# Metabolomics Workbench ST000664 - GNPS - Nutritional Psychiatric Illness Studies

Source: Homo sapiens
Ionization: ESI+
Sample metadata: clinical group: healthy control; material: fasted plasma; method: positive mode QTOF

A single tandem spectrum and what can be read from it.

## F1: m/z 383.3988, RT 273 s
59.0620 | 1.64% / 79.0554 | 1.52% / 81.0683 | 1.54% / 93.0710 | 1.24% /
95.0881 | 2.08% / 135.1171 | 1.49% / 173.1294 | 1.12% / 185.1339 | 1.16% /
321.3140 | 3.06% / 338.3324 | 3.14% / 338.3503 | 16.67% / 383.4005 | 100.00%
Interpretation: Best ion formula, uncertain: C24H51N2O+. A better scan would help confirm this.
